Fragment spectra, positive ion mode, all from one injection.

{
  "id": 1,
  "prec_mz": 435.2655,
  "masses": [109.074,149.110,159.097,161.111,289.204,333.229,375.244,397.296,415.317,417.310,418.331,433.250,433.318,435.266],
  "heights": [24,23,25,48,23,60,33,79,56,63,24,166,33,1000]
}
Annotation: Neutral losses: C6H10O4 to 289.204. Elutes at 5.0 min.

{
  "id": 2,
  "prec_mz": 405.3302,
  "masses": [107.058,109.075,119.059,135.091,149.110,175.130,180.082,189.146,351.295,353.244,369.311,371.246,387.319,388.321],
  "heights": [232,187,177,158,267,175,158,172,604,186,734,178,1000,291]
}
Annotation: Neutral losses: H2O to 387.319. Fragments with one fitting formula: 135.091 C8H11N2+, 109.075 C6H9N2+. Elutes at 5.1 min.

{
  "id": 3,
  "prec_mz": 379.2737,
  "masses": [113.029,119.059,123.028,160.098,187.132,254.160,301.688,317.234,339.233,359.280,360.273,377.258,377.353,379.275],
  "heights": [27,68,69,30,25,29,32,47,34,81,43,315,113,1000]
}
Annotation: Fragments with one fitting formula: 160.098 C7H14NO3+. Elutes at 5.2 min.

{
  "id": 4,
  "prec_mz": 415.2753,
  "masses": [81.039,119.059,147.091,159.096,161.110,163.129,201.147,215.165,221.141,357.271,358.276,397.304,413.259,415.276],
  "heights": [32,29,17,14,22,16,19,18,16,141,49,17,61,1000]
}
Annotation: Unassigned. Elutes at 5.3 min.

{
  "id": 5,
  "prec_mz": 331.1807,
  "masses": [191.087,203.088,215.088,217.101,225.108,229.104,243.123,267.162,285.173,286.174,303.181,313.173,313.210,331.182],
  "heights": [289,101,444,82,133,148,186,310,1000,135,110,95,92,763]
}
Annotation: Neutral losses: CH2O2 to 285.173, CH2O2 + H2O to 267.162. Elutes at 5.3 min.

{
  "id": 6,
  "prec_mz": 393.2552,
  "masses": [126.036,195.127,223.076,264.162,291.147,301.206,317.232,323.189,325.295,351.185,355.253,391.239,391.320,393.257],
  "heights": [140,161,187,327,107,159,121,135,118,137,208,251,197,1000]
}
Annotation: Not annotated. Elutes at 5.4 min.

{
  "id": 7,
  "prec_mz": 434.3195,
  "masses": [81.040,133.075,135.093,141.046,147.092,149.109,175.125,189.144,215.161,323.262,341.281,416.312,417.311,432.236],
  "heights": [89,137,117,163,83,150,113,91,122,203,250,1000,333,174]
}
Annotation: Fragments with one fitting formula: 147.092 C9H11N2+, 133.075 C8H9N2+. Elutes at 5.4 min.

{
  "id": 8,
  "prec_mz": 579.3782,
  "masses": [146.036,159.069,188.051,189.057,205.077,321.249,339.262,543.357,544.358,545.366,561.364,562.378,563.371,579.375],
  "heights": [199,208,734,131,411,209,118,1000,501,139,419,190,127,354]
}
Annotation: Neutral losses: H2O to 561.364. Elutes at 5.4 min.

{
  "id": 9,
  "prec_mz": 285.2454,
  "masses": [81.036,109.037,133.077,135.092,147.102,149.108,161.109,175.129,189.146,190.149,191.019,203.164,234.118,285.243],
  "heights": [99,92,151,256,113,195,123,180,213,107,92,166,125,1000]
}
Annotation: No confident match or formula. Elutes at 5.4 min.

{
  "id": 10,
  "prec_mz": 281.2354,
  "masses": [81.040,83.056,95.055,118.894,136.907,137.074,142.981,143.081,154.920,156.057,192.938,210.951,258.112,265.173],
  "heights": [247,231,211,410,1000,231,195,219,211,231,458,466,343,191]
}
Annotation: No annotation. Elutes at 5.4 min.

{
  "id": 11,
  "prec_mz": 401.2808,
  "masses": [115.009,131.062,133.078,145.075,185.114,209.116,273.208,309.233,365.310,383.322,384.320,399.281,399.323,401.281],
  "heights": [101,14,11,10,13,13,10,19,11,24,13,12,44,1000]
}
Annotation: Unassigned. Elutes at 5.5 min.

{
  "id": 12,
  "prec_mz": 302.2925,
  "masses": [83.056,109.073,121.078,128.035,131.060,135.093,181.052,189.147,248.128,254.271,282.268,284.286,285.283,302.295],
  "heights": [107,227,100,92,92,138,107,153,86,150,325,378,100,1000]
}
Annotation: No confident match or formula. Elutes at 5.6 min.

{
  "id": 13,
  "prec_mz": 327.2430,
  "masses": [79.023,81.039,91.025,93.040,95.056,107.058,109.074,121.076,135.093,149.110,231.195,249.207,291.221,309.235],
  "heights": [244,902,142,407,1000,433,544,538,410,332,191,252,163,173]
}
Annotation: Neutral losses: 2 H2O to 291.221. Fragments with one fitting formula: 121.076 C7H9N2+. Elutes at 5.7 min.

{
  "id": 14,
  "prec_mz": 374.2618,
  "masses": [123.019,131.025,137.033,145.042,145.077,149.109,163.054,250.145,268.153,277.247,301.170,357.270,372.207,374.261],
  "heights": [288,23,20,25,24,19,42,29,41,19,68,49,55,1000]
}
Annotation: Fragments with one fitting formula: 123.019 C5H3N2O2+. Elutes at 5.7 min.

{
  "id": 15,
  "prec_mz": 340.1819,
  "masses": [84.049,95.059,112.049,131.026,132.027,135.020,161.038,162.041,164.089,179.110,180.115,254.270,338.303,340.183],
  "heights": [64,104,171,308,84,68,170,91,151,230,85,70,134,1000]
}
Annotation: Unknown. Elutes at 5.7 min.

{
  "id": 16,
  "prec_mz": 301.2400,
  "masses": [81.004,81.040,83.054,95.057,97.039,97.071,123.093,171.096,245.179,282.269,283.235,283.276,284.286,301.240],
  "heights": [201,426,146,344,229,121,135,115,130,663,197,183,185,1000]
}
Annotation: Fragments with one fitting formula: 97.039 C4H5N2O+. Elutes at 5.8 min.

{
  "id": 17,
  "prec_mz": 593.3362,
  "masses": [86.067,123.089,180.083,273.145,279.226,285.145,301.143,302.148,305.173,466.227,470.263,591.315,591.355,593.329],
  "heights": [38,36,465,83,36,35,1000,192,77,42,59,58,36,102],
  "ann": ["","","","C12H21N2O5+","","","C18H21O4+","","","","C26H36N3O5+","","","precursor"]
}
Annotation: Tentative composition C33H45N4O6+. The call may need more than this one scan. Confidence 0.52. Elutes at 5.9 min.
Ranked candidates for C33H44N4O6 [M+H]+: 0.26 Urobilinogen, CCC1=C(C)C(Cc2[nH]c(Cc3[nH]c(CC4NC(=O)C(C)=C4CC)c(C)c3CCC(=O)O)c(CCC(=O)O)c2C)NC1=O; 0.74 none of these

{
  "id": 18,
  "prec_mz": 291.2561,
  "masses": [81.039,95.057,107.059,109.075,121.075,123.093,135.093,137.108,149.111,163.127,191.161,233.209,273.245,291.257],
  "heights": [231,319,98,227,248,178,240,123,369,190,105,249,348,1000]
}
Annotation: Neutral losses: H2O to 273.245. Fragments with one fitting formula: 137.108 C8H13N2+. Elutes at 6.0 min.

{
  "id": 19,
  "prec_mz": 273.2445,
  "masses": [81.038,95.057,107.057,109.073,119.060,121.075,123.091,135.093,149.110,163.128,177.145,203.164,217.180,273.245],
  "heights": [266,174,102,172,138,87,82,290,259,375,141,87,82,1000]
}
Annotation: Neutral losses: C4H8 to 217.180. Elutes at 6.0 min.

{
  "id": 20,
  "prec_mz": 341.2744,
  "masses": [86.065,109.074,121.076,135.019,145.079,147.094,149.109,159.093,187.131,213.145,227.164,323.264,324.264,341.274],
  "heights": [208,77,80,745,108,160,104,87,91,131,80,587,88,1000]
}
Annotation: Fragments with one fitting formula: 121.076 C7H9N2+. Elutes at 6.0 min.

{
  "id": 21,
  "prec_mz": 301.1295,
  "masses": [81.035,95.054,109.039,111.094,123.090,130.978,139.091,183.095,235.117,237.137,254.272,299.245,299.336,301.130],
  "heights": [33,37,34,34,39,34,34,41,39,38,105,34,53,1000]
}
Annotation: Fragments with one fitting formula: 109.039 C5H5N2O+. Elutes at 6.1 min.

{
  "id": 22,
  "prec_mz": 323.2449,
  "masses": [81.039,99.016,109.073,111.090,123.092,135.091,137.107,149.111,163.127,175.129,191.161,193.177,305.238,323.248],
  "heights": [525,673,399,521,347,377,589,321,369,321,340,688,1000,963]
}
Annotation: Fragments with one fitting formula: 137.107 C8H13N2+, 135.091 C8H11N2+, 123.092 C7H11N2+. Elutes at 6.2 min.

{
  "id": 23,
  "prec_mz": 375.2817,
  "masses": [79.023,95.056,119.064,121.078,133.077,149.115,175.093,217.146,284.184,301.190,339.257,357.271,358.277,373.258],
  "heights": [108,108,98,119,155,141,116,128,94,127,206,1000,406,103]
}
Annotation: Neutral losses: H2O to 357.271, 2 H2O to 339.257. Elutes at 6.2 min.

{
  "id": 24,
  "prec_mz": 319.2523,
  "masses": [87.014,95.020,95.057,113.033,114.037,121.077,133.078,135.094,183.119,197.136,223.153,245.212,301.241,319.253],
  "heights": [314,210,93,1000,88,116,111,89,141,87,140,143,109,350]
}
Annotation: Neutral losses: H2O to 301.241. Elutes at 6.4 min.

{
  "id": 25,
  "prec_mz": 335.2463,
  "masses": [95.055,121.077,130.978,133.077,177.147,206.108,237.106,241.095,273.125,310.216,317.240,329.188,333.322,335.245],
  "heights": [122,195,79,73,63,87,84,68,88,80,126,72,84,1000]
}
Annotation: Not annotated. Elutes at 6.7 min.

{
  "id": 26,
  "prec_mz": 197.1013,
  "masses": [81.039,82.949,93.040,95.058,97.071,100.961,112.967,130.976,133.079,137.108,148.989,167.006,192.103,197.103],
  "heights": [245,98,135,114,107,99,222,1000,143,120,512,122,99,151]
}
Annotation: Not annotated. Elutes at 6.7 min.

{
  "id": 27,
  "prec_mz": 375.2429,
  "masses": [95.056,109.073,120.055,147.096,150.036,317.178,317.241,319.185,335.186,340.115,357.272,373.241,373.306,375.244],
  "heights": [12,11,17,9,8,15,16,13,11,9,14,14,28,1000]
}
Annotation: Fragments with one fitting formula: 120.055 C6H6N3+. Elutes at 6.7 min.

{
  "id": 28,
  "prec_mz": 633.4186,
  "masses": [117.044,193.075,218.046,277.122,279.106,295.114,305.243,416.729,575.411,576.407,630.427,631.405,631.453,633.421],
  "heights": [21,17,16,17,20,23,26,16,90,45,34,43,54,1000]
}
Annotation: Fragments with one fitting formula: 117.044 C7H5N2+. Elutes at 6.7 min.

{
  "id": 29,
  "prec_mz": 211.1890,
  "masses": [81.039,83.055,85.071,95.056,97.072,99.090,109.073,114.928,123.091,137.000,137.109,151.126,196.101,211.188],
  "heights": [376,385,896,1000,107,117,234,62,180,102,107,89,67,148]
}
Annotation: No confident match or formula. Elutes at 6.8 min.

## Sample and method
Species: Homo sapiens
MS platform: maXis
Treatment: storage in 95% ethanol
Material: feces on swab
Dataset: 20200205 FecalKit LCMS Evaluation
Tags: fecal, swabs
